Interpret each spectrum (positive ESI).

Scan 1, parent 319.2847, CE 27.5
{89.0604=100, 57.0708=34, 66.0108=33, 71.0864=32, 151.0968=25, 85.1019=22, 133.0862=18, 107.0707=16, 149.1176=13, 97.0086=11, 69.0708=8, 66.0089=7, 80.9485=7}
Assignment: Likely formula C18H38O4 ([M+H]+, ion C18H39O4+). Likely class: Organooxygen compounds. Eluted at 3.2 min.
Possible structures for C18H38O4 [M+H]+ (probability): Triethylene Glycol Monododecyl Ether, CCCCCCCCCCCCOCCOCCOCCO, p=0.30; other, p=0.70
Peak assignments: 57.0708 C4H9+; 69.0708 C5H9+; 71.0864 C5H11+; 85.1019 C6H13+; 107.0707 C4H11O3+; 149.1176 C7H17O3+; 151.0968 C6H15O4+

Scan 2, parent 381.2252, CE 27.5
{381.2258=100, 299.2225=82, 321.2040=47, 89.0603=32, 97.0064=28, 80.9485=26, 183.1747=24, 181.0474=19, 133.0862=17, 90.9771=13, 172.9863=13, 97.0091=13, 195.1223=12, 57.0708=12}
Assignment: Ion formula probably C19H34NaO6+. Eluted at 3.3 min.
Peak assignments: 57.0708 C4H9+; 89.0603 C4H9O2+; 133.0862 C6H13O3+; 181.0474 C7H10NaO4+; 183.1747 C12H23O+; 299.2225 C17H31O4+ (C2H3NaO2 lost); 321.2040 C17H30NaO4+ (C2H4O2 lost); 381.2258 C19H34NaO6+ precursor

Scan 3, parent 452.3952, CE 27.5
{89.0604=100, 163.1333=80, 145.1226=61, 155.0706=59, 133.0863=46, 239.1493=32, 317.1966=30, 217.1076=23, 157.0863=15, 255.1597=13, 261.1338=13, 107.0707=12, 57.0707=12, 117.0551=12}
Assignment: Likely formula C24H50O6 ([M+NH4]+, ion C24H54NO6+). The spectrum may be mixed. Eluted at 3.4 min.
Possible structures for C24H50O6 [M+NH4]+ (probability): CCCCCCCCCCCCCCOCCOCCOCCOCCOCCO, p=0.19; CCCCCCCCCCOCCOCCOCCOCCOCCOCCCC, p=0.09; other, p=0.72
Peak assignments: 57.0707 C4H9+; 107.0707 C4H11O3+; 117.0551 C5H9O3+; 145.1226 C8H17O2+; 155.0706 C8H11O3+; 157.0863 C8H13O3+; 163.1333 C8H19O3+; 239.1493 C10H23O6+

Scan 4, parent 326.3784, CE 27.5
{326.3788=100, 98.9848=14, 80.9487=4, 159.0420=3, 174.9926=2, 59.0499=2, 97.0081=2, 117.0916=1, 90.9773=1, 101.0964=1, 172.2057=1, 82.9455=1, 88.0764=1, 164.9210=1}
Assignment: By mass alone: 117.0916 C6H13O2+, 101.0964 C6H13O+, 88.0764 C4H10NO+. No formula scored well. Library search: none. Eluted at 3.3 min.

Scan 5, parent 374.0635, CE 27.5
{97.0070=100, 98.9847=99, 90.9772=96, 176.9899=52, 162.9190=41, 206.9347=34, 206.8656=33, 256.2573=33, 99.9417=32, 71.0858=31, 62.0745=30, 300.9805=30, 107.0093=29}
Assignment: Likely inorganic or metal-containing ion. This scan alone may not settle the call. Eluted at 3.2 min.

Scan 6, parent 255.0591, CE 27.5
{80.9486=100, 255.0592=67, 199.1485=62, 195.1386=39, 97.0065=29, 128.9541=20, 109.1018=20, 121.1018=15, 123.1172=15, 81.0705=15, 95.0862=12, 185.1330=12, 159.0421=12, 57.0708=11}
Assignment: No formula scored well. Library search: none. Eluted at 3.2 min.

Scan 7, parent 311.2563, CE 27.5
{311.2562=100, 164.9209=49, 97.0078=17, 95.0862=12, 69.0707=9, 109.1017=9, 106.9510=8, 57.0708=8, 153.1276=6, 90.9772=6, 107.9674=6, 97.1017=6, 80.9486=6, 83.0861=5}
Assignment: The ion is C17H36NaO3+. This ion alone may not settle the call. Eluted at 3.4 min.

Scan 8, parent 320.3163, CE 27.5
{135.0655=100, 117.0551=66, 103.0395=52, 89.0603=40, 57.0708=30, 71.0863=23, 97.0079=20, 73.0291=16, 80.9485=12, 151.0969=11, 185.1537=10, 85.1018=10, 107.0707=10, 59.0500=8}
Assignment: Ion formula probably C18H42NO3+. This scan alone may not settle the call. Eluted at 3.2 min.

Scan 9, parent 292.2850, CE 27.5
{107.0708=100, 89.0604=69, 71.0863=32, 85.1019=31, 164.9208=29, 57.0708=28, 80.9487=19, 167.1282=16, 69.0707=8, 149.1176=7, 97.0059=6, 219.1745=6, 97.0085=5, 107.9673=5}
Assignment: Likely formula C16H34O3 ([M+NH4]+, ion C16H38NO3+). Likely class: Organooxygen compounds. Eluted at 3.5 min.
Possible structures for C16H34O3 [M+NH4]+ (probability): 2-(2-dodecoxyethoxy)ethanol, CCCCCCCCCCCCOCCOCCO, p=0.48; other, p=0.52
Peak assignments: 57.0708 C4H9+; 69.0707 C5H9+; 71.0863 C5H11+; 85.1019 C6H13+; 107.0708 C4H11O3+; 149.1176 C7H17O3+

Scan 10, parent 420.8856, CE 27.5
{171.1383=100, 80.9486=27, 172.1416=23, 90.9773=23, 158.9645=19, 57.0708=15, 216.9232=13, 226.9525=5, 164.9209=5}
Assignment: Likely inorganic or metal-containing ion. Eluted at 3.4 min.

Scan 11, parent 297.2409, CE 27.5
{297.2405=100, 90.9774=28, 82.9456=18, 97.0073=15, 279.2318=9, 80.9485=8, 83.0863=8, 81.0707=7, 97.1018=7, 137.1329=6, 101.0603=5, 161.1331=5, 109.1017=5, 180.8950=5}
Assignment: The ion is C16H34NaO3+. This ion alone may not settle the call. Eluted at 3.3 min.

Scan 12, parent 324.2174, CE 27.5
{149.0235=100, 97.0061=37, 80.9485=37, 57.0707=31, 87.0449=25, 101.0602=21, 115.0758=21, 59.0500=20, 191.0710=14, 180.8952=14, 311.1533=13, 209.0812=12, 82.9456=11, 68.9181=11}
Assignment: Likely formula C18H26O4 ([M+NH4]+, ion C18H30NO4+). This scan alone may not settle the call. Eluted at 3.2 min.
Peak assignments: 57.0707 C4H9+; 59.0500 C3H7O+; 87.0449 C4H7O2+; 101.0602 C5H9O2+; 115.0758 C6H11O2+; 149.0235 C8H5O3+; 209.0812 C11H13O4+

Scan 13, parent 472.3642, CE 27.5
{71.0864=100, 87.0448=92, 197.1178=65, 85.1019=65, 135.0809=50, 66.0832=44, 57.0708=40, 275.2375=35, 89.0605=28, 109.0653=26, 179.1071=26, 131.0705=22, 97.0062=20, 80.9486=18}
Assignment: Ion formula probably C26H50NO6+. The call may need more than this one scan. Eluted at 3.4 min.
Peak assignments: 57.0708 C4H9+; 71.0864 C5H11+; 85.1019 C6H13+; 87.0448 C4H7O2+; 109.0653 C7H9O+; 131.0705 C6H11O3+; 135.0809 C9H11O+; 179.1071 C11H15O2+; 197.1178 C11H17O3+

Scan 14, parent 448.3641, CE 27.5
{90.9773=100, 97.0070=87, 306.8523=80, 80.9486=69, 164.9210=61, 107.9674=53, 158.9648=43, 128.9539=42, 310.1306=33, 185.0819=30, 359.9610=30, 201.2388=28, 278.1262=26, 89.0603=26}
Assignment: Ion formula probably C24H50NO6+. The call may need more than this one scan. Some main peaks are unassigned, so the spectrum may be mixed. Eluted at 3.5 min.

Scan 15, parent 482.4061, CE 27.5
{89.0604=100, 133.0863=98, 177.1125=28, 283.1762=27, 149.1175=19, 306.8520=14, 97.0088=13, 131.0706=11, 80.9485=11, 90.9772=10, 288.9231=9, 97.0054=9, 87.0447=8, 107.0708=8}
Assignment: Likely formula C25H52O7 ([M+NH4]+, ion C25H56NO7+). Eluted at 3.2 min.
Possible structures for C25H52O7 [M+NH4]+ (probability): CCCCCCCCCCCCCOCCOCCOCCOCCOCCOCCO, p=0.27; CCCCCCCCCCCC(C)OCCOCCOCCOCCOCCOCCO (in silico), p=0.08; other, p=0.65
Peak assignments: 87.0447 C4H7O2+; 107.0708 C4H11O3+; 131.0706 C6H11O3+; 149.1175 C7H17O3+; 283.1762 C12H27O7+

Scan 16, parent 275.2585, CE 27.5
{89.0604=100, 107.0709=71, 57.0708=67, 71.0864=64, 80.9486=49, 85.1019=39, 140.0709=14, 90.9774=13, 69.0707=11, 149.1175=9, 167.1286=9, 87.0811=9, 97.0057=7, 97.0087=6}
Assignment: Likely 2-(2-dodecoxyethoxy)ethanol, CCCCCCCCCCCCOCCOCCO or a close isomer (C16H34O3, [M+H]+). Eluted at 3.4 min.
Possible structures for C16H34O3 [M+H]+ (probability): 2-(2-dodecoxyethoxy)ethanol, CCCCCCCCCCCCOCCOCCO, p=0.74; other, p=0.26
Peak assignments: 57.0708 C4H9+; 69.0707 C5H9+; 71.0864 C5H11+; 85.1019 C6H13+; 87.0811 C5H11O+; 107.0709 C4H11O3+; 149.1175 C7H17O3+

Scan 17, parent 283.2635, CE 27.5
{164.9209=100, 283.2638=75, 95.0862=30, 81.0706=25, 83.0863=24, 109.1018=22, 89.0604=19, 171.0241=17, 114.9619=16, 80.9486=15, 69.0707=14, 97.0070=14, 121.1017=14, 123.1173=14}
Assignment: Likely formula C18H34O2 ([M+H]+, ion C18H35O2+). Eluted at 3.4 min.
Peak assignments: 69.0707 C5H9+; 81.0706 C6H9+; 83.0863 C6H11+; 95.0862 C7H11+; 109.1018 C8H13+; 121.1017 C9H13+; 123.1173 C9H15+; 283.2638 C18H35O2+ precursor

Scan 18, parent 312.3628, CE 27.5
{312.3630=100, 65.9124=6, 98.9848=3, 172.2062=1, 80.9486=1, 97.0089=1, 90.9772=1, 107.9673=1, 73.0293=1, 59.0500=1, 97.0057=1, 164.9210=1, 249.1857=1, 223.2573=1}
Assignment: By mass alone: 172.2062 C11H26N+. No formula scored well. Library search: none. Eluted at 3.3 min.

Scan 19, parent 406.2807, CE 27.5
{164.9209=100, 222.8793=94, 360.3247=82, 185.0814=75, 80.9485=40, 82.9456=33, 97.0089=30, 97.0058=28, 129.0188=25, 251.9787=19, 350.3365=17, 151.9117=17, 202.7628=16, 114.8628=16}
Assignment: Ion formula probably C20H40NO7+. The call may need more than this one scan. Some main peaks are unassigned, so the spectrum may be mixed. Eluted at 3.5 min.

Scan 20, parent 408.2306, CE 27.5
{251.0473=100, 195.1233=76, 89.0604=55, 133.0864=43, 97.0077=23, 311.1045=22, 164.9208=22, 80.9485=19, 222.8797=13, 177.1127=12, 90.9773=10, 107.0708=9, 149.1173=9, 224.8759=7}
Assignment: By mass alone: 133.0864 C6H13O3+, 107.0708 C4H11O3+, 89.0604 C4H9O2+. Possible markers: 133.0864 (polyethylene glycol unit), 89.0604 (polyethylene glycol unit). No formula scored well. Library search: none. The spectrum may be mixed. Eluted at 3.4 min.

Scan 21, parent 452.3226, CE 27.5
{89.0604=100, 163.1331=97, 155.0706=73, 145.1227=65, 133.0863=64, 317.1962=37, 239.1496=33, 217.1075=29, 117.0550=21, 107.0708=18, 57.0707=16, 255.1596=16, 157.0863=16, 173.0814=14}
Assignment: [M+NH4]+ of C22H42O8, probably Bis[2-(2-butoxyethoxy)ethyl] hexandioate, CCCCOCCOCCOC(=O)CCCCC(=O)OCCOCCOCCCC. Eluted at 3.4 min.
Possible structures for C22H42O8 [M+NH4]+ (probability): Bis[2-(2-butoxyethoxy)ethyl] hexandioate, CCCCOCCOCCOC(=O)CCCCC(=O)OCCOCCOCCCC, p=0.71; other, p=0.29
Peak assignments: 57.0707 C4H9+ (piece *CCCC); 89.0604 C4H9O2+; 107.0708 C4H11O3+; 117.0550 C5H9O3+; 133.0863 C6H13O3+; 145.1227 C8H17O2+ (piece *CCOCCOCCCC); 155.0706 C8H11O3+; 157.0863 C8H13O3+; 163.1331 C8H19O3+ (piece *OCCOCCOCCCC); 173.0814 C8H13O4+; 217.1075 C10H17O5+; 239.1496 C10H23O6+

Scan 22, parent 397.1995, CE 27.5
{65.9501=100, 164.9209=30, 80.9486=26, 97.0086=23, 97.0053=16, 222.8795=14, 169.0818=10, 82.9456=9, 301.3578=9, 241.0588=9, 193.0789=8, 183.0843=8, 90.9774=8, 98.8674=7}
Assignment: The ion is C19H34KO6+. This ion alone may not settle the call. Some main peaks are unassigned, so the spectrum may be mixed. Eluted at 3.3 min.

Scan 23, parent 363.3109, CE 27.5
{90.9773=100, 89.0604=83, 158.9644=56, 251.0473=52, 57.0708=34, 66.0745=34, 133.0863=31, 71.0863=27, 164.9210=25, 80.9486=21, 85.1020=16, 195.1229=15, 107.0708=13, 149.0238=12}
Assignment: Ion formula probably C20H43O5+. Some main peaks are unassigned, so the spectrum may be mixed. The spectrum may be mixed. Eluted at 3.2 min.

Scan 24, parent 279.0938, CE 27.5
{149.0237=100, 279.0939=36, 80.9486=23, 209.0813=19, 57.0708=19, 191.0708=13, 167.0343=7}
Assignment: Ion formula probably C18H16OP+. The call may need more than this one scan. Some main peaks are unassigned, so the spectrum may be mixed. The spectrum may be mixed. Eluted at 3.3 min.

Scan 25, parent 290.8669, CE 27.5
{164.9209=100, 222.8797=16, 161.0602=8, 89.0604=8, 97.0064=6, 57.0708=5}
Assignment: Likely inorganic or metal-containing ion. The spectrum may be mixed. Eluted at 3.4 min.

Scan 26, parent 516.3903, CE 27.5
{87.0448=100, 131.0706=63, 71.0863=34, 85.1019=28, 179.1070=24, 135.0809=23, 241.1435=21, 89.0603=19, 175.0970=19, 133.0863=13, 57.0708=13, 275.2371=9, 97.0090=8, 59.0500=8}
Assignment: Ion formula probably C28H54NO7+. Eluted at 3.2 min.
Peak assignments: 57.0708 C4H9+; 59.0500 C3H7O+; 71.0863 C5H11+; 85.1019 C6H13+; 87.0448 C4H7O2+; 131.0706 C6H11O3+; 135.0809 C9H11O+; 175.0970 C8H15O4+; 179.1070 C11H15O2+; 241.1435 C13H21O4+

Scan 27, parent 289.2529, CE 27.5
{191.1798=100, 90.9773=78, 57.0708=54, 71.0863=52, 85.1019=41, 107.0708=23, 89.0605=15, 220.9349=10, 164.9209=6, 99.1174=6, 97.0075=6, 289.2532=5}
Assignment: Ion formula probably C20H33O+. The spectrum may be mixed. Eluted at 3.2 min.
Peak assignments: 57.0708 C4H9+; 71.0863 C5H11+; 85.1019 C6H13+; 99.1174 C7H15+; 191.1798 C14H23+ (C6H10O lost); 289.2532 C20H33O+ precursor

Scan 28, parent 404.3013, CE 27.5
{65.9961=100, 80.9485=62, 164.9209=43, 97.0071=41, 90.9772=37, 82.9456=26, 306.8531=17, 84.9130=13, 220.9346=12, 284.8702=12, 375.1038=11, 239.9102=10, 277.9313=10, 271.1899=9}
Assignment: Ion formula probably C21H42NO6+. This ion alone may not settle the call. Some main peaks are unassigned, so the spectrum may be mixed. Eluted at 3.3 min.

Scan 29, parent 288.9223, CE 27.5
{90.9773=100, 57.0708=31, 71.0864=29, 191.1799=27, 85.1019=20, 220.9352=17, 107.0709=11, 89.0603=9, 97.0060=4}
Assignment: Likely inorganic or metal-containing ion. This scan alone may not settle the call. The spectrum may be mixed. Eluted at 3.3 min.

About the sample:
Organism or sample type: Homo sapiens
MS platform: Thermo Q Exactive Orbitrap
Study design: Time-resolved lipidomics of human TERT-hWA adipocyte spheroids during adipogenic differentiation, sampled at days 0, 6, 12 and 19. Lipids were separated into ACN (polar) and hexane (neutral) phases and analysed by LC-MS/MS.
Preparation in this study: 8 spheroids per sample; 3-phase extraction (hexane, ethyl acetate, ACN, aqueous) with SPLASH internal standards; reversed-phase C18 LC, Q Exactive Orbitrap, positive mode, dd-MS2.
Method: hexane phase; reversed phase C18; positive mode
Treatment: adipogenic differentiation cocktail
Material: Adipocyte spheroids
Strain: TERT-hWA
Time: day 6
Extract: hexane phase
Study: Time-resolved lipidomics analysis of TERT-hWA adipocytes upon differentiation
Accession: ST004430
